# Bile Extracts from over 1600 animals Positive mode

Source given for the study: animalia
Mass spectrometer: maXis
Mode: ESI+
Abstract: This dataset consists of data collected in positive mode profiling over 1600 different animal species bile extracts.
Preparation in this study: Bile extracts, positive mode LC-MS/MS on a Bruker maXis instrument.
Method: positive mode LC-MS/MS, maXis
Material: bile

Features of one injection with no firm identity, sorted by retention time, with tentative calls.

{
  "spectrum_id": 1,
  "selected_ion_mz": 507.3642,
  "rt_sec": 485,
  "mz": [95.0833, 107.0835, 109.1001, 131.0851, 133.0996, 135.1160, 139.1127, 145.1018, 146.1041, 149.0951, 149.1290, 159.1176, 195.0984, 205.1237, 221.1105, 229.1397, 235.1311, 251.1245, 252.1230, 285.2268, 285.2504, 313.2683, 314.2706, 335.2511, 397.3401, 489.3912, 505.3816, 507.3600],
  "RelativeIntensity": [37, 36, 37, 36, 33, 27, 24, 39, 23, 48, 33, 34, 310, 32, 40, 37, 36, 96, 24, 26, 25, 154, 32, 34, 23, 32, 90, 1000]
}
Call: Tentative composition C28H52NaO6+.
Peaks: 507.3600: C28H52NaO6+ (precursor); 397.3401: C26H46NaO+; 251.1245: C12H20NaO4+; 229.1397: C10H22NaO4+; 205.1237: C13H17O2+; 195.0984: C9H16NaO3+; 159.1176: C12H15+; 149.0951: C10H13O+; 145.1018: C11H13+; 139.1127: C9H15O+; 135.1160: C10H15+; 131.0851: C10H11+

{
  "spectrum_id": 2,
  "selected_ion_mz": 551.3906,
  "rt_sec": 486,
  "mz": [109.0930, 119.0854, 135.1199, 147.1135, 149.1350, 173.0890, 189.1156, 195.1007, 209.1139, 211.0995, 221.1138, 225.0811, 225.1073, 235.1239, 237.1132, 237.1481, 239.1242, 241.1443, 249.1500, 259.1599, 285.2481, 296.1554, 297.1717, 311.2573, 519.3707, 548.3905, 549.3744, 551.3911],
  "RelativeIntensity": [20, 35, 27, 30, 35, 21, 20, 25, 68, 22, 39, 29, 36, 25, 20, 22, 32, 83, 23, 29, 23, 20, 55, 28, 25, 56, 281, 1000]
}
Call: Tentative composition C30H56NaO7+. This scan alone may not settle the call.

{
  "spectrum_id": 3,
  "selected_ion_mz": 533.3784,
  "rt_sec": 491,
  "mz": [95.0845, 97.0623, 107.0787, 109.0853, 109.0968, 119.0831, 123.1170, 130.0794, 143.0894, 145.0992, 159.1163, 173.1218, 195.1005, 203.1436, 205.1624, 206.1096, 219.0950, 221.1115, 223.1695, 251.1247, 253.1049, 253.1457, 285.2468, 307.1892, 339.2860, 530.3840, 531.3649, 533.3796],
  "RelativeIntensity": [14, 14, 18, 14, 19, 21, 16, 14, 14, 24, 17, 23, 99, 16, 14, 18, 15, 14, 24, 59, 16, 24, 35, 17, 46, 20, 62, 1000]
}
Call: Low-mass fragments fit 123.1170 C9H15+.

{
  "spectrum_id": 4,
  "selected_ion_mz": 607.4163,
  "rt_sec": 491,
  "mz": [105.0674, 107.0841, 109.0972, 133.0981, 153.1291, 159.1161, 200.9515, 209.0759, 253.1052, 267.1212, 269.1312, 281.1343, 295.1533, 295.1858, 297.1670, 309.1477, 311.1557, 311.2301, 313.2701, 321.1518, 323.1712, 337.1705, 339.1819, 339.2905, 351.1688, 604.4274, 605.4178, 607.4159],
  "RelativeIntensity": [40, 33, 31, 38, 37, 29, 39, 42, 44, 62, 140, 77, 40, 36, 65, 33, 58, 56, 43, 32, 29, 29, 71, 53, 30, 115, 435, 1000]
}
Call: Tentative composition C35H59O8+. This scan alone may not settle the call.

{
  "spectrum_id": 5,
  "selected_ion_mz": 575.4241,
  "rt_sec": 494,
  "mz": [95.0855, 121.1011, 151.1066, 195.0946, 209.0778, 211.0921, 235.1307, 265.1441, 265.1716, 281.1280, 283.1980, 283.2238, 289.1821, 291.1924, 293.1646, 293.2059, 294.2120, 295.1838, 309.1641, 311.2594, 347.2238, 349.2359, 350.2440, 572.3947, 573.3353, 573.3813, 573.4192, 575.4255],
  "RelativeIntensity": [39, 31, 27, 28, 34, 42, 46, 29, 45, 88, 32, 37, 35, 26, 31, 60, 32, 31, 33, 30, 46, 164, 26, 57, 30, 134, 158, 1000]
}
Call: Low-mass fragments fit 151.1066 C5H15N2O3+, 121.1011 C9H13+, 95.0855 C7H11+.

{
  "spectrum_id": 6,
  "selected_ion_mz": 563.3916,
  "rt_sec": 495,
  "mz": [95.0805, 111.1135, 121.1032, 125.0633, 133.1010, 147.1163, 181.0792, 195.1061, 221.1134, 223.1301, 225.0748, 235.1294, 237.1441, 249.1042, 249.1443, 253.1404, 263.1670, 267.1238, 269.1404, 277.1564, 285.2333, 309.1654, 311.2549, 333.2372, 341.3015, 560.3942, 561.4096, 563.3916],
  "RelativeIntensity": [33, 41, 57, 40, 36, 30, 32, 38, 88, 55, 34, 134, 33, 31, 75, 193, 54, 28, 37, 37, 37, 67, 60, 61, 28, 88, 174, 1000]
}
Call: Ion C31H56NaO7+, likely [M+Na]+ of C31H56O7; structure open. This scan alone may not settle the call.
Peaks: 563.3916: C31H56NaO7+ (precursor); 341.3015: C21H41O3+; 333.2372: C19H34NaO3+; 269.1404: C14H21O5+; 267.1238: C14H19O5+; 253.1404: C12H22NaO4+; 249.1443: C13H22NaO3+; 237.1441: C12H22NaO3+; 235.1294: C12H20NaO3+; 223.1301: C11H20NaO3+; 221.1134: C11H18NaO3+; 147.1163: C11H15+; 133.1010: C10H13+

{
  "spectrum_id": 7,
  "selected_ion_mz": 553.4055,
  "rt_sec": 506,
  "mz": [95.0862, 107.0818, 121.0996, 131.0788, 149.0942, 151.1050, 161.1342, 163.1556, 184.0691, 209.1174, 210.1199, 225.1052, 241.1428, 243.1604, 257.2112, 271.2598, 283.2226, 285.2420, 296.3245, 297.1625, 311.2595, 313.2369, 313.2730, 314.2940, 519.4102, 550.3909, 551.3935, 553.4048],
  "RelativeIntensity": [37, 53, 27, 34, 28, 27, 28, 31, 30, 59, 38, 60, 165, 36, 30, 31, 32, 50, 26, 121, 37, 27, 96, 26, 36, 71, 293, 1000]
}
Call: Low-mass fragments fit 163.1556 C6H19N4O+, 95.0862 C7H11+.

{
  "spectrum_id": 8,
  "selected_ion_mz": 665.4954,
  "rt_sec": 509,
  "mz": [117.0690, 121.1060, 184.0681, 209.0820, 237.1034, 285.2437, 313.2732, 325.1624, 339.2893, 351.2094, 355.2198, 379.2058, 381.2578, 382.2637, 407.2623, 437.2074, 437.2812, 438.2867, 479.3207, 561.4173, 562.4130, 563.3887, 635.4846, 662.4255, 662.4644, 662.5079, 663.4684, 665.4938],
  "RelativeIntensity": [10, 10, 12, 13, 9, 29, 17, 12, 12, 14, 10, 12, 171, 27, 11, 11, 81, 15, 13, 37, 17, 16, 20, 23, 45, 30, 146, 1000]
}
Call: Tentative composition C37H70NaO8+. Another ion of the same compound would help confirm this.

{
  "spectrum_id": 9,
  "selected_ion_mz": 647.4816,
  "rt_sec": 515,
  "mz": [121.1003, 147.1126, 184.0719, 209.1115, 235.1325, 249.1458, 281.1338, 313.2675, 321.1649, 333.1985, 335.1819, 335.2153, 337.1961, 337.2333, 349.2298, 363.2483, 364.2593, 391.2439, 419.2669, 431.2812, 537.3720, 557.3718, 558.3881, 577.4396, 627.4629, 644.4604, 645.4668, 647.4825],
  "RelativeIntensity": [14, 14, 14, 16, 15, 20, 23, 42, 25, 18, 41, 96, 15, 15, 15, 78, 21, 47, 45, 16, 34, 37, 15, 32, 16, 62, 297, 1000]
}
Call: The ion is C37H68NaO7+. This scan alone may not settle the call.

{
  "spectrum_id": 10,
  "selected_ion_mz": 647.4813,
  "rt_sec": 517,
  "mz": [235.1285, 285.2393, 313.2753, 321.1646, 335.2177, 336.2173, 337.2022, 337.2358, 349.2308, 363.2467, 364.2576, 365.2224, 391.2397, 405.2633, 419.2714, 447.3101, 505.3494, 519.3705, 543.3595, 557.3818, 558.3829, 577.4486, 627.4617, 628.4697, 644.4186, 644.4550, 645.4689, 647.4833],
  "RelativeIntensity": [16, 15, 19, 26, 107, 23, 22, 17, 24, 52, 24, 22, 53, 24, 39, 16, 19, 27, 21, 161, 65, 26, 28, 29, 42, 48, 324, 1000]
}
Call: The ion is C37H68NaO7+. This scan alone may not settle the call.

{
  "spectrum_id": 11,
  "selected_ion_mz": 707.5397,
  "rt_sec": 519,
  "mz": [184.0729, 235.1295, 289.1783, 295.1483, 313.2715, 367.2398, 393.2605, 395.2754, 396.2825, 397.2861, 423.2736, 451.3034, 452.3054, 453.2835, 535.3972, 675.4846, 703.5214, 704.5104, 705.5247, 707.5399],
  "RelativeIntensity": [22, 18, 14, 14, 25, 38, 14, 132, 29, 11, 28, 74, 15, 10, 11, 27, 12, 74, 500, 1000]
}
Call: Tentative composition C38H77NO8P+. The selected precursor is its M+1 isotope peak.

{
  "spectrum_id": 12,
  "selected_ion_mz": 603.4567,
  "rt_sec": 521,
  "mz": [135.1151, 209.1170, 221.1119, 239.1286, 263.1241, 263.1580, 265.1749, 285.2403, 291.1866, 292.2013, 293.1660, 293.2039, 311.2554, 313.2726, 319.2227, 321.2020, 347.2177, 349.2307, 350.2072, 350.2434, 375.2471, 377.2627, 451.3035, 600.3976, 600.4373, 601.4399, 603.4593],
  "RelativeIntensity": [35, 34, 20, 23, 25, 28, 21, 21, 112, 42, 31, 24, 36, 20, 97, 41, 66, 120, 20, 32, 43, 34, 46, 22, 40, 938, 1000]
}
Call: Candidate ion formulas, none certain: C32H63N2O8+ 0.34.

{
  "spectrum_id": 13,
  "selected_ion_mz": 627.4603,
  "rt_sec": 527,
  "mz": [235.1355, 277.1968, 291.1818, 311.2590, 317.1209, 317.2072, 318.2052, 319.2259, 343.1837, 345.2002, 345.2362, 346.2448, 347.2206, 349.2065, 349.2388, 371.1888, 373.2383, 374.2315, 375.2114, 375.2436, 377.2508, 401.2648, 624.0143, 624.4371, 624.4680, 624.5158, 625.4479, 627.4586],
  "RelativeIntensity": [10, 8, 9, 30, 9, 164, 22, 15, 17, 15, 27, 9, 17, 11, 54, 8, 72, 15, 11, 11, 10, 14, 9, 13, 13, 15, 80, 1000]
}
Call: Tentative composition C39H63O6+. This scan alone may not settle the call.

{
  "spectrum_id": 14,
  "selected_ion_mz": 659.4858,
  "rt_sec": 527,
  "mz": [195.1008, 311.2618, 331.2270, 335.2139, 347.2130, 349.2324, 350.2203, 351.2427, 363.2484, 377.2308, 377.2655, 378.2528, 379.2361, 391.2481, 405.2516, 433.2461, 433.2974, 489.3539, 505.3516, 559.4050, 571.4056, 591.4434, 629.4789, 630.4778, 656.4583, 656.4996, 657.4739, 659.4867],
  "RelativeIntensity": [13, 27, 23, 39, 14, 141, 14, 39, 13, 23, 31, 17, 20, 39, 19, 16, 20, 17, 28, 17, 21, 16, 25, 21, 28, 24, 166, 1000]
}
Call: Tentative composition C40H67O7+. Another ion of the same compound would help confirm this.

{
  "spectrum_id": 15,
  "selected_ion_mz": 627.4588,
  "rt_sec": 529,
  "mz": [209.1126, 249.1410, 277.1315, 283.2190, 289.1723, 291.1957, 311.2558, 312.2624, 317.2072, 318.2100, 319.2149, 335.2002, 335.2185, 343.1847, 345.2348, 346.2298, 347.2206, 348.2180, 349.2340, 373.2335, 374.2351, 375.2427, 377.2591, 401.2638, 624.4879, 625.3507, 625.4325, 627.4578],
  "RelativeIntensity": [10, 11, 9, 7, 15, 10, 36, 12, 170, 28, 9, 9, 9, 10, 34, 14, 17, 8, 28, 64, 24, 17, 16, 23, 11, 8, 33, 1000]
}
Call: Tentative composition C39H63O6+. This scan alone may not settle the call.

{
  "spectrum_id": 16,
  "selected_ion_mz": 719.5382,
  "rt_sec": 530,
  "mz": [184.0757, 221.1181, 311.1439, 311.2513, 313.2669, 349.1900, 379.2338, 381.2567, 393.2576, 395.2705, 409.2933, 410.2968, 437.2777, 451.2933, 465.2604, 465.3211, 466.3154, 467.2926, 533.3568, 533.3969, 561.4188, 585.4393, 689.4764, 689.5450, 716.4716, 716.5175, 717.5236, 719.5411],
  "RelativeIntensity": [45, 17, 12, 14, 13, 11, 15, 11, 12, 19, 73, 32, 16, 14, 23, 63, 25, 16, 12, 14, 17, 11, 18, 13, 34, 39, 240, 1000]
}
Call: Tentative composition C39H77NO8P+. The selected precursor is its M+1 isotope peak.

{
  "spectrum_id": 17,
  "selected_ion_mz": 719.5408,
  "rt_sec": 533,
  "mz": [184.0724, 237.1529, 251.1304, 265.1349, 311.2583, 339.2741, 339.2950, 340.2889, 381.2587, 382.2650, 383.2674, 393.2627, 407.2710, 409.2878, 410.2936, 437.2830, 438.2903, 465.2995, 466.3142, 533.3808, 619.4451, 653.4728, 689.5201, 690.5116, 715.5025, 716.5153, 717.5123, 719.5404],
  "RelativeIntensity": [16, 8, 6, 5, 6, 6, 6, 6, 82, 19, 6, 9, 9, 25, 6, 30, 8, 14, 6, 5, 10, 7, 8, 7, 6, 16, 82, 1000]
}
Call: Tentative composition C39H77NO8P+. The selected precursor is its M+1 isotope peak.

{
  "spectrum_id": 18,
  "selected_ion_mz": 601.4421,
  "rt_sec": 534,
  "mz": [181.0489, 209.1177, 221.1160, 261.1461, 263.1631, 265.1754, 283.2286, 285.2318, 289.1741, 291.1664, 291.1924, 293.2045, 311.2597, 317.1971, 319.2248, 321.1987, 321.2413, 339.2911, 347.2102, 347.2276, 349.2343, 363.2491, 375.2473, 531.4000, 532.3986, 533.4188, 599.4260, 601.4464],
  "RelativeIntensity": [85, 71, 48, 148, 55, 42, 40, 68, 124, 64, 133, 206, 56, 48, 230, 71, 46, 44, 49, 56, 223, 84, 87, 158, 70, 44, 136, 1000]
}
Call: No confident match or formula.

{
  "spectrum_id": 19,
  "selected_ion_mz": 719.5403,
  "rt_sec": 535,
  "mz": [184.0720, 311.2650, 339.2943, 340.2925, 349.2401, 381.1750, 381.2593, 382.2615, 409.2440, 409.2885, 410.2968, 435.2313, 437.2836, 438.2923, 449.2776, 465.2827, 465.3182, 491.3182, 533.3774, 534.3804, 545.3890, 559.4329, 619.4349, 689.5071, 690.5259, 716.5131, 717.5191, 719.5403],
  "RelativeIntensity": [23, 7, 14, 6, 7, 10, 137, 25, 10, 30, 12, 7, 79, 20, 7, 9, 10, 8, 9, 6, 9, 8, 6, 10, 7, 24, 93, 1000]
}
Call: Tentative composition C39H77NO8P+. The selected precursor is its M+1 isotope peak.
